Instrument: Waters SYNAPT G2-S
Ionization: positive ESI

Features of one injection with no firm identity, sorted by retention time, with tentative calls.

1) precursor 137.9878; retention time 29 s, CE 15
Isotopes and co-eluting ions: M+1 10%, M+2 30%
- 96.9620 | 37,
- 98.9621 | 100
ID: Likely inorganic or metal-containing ion.

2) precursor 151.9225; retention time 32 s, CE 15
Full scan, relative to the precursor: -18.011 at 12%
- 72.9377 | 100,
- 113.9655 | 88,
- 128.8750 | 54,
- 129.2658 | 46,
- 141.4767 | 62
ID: Likely inorganic or metal-containing ion. This scan alone may not settle the call.

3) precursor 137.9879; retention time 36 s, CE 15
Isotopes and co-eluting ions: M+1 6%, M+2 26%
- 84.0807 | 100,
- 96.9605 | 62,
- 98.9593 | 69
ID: Likely inorganic or metal-containing ion. This scan alone may not settle the call.

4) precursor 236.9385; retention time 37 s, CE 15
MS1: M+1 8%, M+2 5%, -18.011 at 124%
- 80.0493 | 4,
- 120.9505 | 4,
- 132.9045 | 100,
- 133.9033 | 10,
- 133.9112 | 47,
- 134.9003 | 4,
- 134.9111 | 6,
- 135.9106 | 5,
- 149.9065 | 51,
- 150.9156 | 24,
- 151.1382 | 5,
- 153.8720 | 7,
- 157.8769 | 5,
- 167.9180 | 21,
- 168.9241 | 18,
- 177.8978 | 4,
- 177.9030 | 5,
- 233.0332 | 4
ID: Likely inorganic or metal-containing ion.

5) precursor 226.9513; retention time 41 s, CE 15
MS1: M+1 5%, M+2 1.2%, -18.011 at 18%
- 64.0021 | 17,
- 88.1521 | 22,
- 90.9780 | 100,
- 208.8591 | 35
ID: Likely salt cluster ion: C3HO4F3Na3+. This scan alone may not settle the call.

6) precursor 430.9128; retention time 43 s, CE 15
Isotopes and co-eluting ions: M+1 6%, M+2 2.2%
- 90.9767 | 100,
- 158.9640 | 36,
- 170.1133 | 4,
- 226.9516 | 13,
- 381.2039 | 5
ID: Likely inorganic or metal-containing ion.

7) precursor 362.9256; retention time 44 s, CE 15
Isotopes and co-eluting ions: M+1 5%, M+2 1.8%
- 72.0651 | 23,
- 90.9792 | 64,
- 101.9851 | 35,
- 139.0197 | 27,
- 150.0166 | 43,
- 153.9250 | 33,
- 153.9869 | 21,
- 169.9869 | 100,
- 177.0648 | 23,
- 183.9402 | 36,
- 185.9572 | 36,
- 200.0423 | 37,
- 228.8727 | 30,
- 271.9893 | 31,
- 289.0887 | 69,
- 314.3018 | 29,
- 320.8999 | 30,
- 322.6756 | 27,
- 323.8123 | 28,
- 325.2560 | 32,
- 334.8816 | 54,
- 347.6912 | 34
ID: Likely salt cluster ion: C5H5O10Na6+. This scan alone may not settle the call.

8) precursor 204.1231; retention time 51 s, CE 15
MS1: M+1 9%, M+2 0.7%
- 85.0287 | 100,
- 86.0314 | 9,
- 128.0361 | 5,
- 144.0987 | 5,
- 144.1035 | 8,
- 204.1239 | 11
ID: The ion is C9H18NO4+. Likely class: Carboxylic acids and derivatives. This scan alone may not settle the call.

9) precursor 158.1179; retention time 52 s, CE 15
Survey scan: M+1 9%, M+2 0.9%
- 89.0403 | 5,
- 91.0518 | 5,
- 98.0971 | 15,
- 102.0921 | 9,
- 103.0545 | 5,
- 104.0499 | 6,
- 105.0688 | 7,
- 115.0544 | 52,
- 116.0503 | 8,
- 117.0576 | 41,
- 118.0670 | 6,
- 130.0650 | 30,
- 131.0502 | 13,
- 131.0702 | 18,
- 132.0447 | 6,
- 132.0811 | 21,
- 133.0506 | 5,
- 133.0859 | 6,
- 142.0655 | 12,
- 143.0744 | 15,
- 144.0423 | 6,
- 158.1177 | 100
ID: Ion formula probably C8H16NO2+. This scan alone may not settle the call. Some main peaks are unassigned, so the spectrum may be mixed.

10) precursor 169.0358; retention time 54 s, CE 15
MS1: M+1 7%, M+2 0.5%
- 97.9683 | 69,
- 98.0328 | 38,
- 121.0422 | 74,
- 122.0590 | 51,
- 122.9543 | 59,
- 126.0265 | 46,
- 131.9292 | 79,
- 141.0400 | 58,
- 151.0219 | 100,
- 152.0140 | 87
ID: The ion is C5H5N4O3+. Some main peaks are unassigned, so the spectrum may be mixed.

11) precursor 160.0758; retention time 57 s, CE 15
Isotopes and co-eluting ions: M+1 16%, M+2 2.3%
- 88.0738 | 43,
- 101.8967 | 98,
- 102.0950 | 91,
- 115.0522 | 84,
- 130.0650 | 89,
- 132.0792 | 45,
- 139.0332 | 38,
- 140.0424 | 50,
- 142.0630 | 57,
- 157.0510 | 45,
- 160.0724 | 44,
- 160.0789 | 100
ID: Ion formula probably C10H10NO+. Some main peaks are unassigned, so the spectrum may be mixed.

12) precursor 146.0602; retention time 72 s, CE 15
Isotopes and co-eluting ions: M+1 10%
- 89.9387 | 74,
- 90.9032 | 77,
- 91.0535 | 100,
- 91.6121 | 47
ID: Ion formula probably C9H8NO+. Some main peaks are unassigned, so the spectrum may be mixed.

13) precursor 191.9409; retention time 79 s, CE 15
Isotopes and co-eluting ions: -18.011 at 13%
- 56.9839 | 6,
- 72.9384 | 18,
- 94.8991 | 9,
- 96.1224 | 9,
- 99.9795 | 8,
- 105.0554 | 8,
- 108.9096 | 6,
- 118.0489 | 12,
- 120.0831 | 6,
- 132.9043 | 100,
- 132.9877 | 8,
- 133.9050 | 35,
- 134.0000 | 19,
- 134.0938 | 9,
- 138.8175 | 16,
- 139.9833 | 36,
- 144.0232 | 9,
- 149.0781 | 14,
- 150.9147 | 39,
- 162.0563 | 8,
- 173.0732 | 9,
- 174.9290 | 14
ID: Likely inorganic or metal-containing ion. This scan alone may not settle the call.

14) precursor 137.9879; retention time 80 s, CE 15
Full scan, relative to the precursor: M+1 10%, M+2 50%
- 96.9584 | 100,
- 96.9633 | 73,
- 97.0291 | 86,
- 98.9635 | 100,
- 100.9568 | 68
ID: Likely inorganic or metal-containing ion. This scan alone may not settle the call.

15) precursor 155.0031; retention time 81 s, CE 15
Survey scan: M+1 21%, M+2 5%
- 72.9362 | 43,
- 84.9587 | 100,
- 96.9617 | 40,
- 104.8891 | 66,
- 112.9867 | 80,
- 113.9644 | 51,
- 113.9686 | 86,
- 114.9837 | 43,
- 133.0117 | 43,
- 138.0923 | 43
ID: Likely inorganic or metal-containing ion. This scan alone may not settle the call.

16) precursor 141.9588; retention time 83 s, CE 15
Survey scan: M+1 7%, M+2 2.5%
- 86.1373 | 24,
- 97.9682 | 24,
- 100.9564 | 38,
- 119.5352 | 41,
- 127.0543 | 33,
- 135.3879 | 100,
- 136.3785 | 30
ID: Likely inorganic or metal-containing ion. This scan alone may not settle the call.

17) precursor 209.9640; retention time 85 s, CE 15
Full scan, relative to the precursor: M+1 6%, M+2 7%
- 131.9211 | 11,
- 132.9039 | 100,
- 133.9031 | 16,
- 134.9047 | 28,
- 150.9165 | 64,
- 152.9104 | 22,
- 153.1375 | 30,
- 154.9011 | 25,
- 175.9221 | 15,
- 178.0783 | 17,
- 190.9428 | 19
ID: Likely inorganic or metal-containing ion. This scan alone may not settle the call.

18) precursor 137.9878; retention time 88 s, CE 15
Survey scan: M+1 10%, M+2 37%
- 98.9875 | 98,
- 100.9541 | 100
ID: Likely inorganic or metal-containing ion. This scan alone may not settle the call.

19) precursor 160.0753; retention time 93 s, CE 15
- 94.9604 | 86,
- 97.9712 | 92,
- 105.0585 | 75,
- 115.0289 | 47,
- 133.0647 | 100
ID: Ion formula probably C10H10NO+. This scan alone may not settle the call. Some main peaks are unassigned, so the spectrum may be mixed. The spectrum may be mixed.

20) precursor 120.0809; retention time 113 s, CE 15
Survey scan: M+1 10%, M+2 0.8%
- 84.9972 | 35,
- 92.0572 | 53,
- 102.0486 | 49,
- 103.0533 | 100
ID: Ion formula probably C8H10N+. Some main peaks are unassigned, so the spectrum may be mixed.

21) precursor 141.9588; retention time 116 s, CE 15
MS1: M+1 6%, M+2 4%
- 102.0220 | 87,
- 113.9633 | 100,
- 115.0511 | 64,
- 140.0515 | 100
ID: Likely inorganic or metal-containing ion. This scan alone may not settle the call.

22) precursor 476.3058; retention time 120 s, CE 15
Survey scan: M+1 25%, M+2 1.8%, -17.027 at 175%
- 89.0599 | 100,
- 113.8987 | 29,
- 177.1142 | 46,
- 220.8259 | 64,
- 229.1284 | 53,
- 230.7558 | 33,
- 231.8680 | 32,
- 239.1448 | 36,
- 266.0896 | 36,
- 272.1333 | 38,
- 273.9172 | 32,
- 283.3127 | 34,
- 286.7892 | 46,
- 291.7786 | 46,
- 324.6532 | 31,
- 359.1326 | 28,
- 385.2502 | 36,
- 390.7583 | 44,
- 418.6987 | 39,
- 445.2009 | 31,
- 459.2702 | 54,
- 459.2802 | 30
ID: Assigned ions: 272.1333 C9H22NO8+, 89.0599 C4H9O2+. Ion formula probably C20H46NO11+. Some main peaks are unassigned, so the spectrum may be mixed.
